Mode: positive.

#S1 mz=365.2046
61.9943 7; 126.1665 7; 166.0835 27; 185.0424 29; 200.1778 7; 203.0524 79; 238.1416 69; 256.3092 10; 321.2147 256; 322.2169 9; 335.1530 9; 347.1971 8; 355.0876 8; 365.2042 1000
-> Precursor loses CO2 to 321.2147. Tentative composition C17H30N2NaO5+. Observed at 4.8 min.

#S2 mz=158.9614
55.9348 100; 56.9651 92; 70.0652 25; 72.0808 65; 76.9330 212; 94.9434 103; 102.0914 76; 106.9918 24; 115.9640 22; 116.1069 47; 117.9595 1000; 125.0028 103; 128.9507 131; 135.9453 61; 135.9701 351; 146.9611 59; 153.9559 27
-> Reads as inorganic or metal-containing ion. Observed at 4.8 min.

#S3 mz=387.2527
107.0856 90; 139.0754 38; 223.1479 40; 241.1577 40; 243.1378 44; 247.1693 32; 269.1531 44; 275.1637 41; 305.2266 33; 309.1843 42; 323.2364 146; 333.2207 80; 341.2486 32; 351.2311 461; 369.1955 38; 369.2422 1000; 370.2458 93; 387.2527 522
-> Precursor loses H2O to 369.2422, 2 H2O to 351.2311, CH2O2 + H2O to 323.2364. [M+H]+ of C24H34O4; a weak lead is Bufalin, CC12CCC(O)CC1CCC1C2CCC2(C)C(c3ccc(=O)oc3)CCC12O or something close to it. Observed at 4.8 min.
Possible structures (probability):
0.36 Bufalin, CC12CCC(O)CC1CCC1C2CCC2(C)C(c3ccc(=O)oc3)CCC12O as [M+H]+
0.14 12alpha-hydroxy-3-oxochola-4,6-dien-24-oate, CC(CCC(=O)O)C1CCC2C3C=CC4=CC(=O)CCC4(C)C3CC(O)C12C as [M+H]+
0.10 3alpha,12alpha-Dihydroxy-6-oxo-5beta-chol-7-en-24-oic Acid, CC(CCC(=O)O)C1CCC2C3=CC(=O)C4CC(O)CCC4(C)C3CC(O)C21C as [M+H-H2O]+
0.40 none of these

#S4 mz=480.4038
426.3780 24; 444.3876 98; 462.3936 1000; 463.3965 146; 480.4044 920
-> Precursor loses H2O to 462.3936. Tentative composition C29H54NO4+. Observed at 4.8 min.

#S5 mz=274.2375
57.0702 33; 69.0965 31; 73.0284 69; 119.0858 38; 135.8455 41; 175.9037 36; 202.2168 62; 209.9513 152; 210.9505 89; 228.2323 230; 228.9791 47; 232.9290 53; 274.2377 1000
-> Precursor loses CH2O2 to 228.2323. Tentative composition C15H32NO3+. This scan alone may not settle the call. Observed at 4.9 min.

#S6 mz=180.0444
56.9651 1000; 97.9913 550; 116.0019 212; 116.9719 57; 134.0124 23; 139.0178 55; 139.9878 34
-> Likely calcium adduct ion: CaC6H10N3O+. Observed at 4.9 min.

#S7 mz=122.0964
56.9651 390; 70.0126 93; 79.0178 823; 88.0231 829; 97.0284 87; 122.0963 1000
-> Tentative composition C8H12N+. Possibly formed in the source. Some main peaks are unassigned, so the spectrum may be mixed. Observed at 4.9 min.

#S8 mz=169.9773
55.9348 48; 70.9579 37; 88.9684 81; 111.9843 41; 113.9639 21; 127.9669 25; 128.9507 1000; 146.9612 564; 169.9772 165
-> Reads as inorganic or metal-containing ion. Observed at 4.9 min.

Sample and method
Species named by the depositors: Mammalia
Instrument: Q Exactive
Sample: material: in vitro digested food; extract: 50% methanol; method: LC-MS/MS, Q Exactive, DDA
Study: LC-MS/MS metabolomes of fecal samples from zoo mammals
